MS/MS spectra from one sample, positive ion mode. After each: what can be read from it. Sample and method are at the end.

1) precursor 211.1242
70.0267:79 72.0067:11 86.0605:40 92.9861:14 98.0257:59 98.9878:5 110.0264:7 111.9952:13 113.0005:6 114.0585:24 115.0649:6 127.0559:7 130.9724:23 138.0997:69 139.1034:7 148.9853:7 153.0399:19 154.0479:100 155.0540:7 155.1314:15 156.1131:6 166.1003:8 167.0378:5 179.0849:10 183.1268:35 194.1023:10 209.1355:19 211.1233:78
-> Unassigned. Retention time: 283 s.

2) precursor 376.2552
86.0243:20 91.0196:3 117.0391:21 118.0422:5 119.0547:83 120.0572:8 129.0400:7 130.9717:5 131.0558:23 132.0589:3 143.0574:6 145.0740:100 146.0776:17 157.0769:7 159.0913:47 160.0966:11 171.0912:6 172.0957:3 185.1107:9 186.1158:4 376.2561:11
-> Low-mass fragments fit 171.0912 C11H11N2+, 159.0913 C10H11N2+. Retention time: 341 s.

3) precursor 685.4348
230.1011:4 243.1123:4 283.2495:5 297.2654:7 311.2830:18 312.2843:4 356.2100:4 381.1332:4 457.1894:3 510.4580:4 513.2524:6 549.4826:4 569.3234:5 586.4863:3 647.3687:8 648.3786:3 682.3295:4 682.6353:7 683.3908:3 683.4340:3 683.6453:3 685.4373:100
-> Tentative composition C42H63NaO4P+. This ion alone may not settle the call. Retention time: 468 s.

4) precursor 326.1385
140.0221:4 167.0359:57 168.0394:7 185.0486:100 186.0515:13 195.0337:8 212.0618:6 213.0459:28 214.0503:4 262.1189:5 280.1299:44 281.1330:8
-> Likely formula C19H19NO4 ([M+H]+, ion C19H20NO4+). Retention time: 277 s.

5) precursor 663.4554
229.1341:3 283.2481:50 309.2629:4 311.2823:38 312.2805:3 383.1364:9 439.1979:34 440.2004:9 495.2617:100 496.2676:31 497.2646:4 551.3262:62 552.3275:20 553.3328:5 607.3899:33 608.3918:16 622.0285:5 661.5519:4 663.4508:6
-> [M+H]+ of C42H63O4P; best candidate, uncertain: Tris(2,4-di-tert-butylphenyl)phosphate, CC(C)(C)c1ccc(OP(=O)(Oc2ccc(C(C)(C)C)cc2C(C)(C)C)Oc2ccc(C(C)(C)C)cc2C(C)(C)C)c(C(C)(C)C)c1. Retention time: 422 s.

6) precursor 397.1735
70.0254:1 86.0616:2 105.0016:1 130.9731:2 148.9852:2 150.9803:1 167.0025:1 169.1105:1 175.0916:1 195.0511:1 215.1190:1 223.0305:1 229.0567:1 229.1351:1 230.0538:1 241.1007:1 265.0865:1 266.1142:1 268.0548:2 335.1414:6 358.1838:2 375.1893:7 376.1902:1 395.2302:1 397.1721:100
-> Tentative composition C20H26N2NaO5+. This scan alone may not settle the call. Retention time: 275 s.

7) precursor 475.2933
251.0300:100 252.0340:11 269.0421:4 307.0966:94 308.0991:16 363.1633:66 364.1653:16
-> Tentative composition C26H35N8O+. This ion alone may not settle the call. Some main peaks are unassigned, so the spectrum may be mixed. Retention time: 341 s.

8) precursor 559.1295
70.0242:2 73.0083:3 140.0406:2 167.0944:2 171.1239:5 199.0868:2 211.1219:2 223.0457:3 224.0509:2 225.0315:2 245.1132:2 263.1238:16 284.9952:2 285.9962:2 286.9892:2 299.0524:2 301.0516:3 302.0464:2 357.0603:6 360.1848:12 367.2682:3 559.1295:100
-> Tentative composition C26H25ClN6NaO3S+. This scan alone may not settle the call. Estimated probability 0.69. Retention time: 371 s.
Structure candidates for C26H25ClN6O3S [M+Na]+, most likely first: N#CCCN(C1CCCC1)S(=O)(=O)c1ccc(Nc2ncc3c(n2)-c2ccc(Cl)cc2NC(=O)C3)cc1: 0.08 | [C-]#[N+]CCN(C1CCCC1)S(=O)(=O)c1ccc(Nc2ncc3c(n2)-c2ccc(Cl)cc2NC(=O)C3)cc1: 0.03 | something else: 0.89
Peaks: 140.0406 = C6H8N2S+• | 167.0944 = C6H16ClN2O+ | 171.1239 = C7H15N4O+ | 299.0524 = C20H11OS+ | 559.1295 = C26H25ClN6NaO3S+ precursor

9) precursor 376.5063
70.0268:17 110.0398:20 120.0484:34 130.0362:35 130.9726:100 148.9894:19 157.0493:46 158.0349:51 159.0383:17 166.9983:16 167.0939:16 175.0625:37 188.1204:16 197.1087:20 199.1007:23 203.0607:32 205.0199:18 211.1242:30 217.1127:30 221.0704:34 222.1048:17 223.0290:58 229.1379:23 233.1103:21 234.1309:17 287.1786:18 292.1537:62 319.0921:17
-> Likely inorganic or metal-containing ion. This scan alone may not settle the call. Estimated probability 0.76. Retention time: 261 s.

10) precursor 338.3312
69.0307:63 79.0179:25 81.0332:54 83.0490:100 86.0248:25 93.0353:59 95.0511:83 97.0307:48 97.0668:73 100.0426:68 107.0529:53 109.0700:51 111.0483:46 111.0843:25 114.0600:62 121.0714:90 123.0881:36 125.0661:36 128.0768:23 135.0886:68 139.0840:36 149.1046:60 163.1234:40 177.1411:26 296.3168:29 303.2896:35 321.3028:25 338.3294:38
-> Low-mass fragments fit 83.0490 C5H7O+, 81.0332 C5H5O+, 79.0179 C5H3O+. Retention time: 407 s.

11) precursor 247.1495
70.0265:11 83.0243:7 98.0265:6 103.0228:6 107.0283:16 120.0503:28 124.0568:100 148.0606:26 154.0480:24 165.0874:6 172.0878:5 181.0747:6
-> No confident match or formula. Retention time: 367 s.

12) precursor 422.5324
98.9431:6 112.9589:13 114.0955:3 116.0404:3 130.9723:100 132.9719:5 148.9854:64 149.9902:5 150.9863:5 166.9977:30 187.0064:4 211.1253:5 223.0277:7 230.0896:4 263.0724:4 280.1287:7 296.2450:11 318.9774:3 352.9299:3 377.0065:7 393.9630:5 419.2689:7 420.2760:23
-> Likely inorganic or metal-containing ion. Estimated probability 0.80. Retention time: 288 s.

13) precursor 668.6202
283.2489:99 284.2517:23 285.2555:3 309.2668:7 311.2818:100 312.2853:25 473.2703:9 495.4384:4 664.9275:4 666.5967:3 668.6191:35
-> Tentative composition C41H82NO5+. This spectrum alone may not be enough to confirm it. Retention time: 401 s.

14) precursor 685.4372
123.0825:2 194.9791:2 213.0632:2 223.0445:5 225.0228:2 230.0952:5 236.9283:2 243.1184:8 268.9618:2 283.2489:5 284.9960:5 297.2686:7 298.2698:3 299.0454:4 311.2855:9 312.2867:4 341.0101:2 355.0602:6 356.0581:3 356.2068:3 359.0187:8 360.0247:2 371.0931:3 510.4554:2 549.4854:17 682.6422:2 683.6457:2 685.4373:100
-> The ion is C42H63NaO4P+. This ion alone may not settle the call. Retention time: 415 s.

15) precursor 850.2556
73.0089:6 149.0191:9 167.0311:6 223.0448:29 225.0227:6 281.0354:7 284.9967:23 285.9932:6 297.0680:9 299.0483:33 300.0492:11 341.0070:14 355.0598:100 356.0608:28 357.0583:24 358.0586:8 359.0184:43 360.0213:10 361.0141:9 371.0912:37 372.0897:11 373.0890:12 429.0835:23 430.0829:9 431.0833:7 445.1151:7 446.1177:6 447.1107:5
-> Tentative composition C42H44NO18+. This ion alone may not settle the call. Estimated probability 0.77. Retention time: 458 s.
Peaks: 223.0448 = C7H11O8+ | 281.0354 = C5H13O13+ | 284.9967 = C6H7NO12+• | 371.0912 = C23H15O5+ | 429.0835 = C24H15NO7+• | 430.0829 = C13H20NO15+ | 431.0833 = C17H19O13+

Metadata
Study organism: Skin microbe isolates
Instrument: impact HD
Sample: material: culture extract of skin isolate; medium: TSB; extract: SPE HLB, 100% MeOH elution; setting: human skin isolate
Dataset: Human Skin Microbiome Isolates
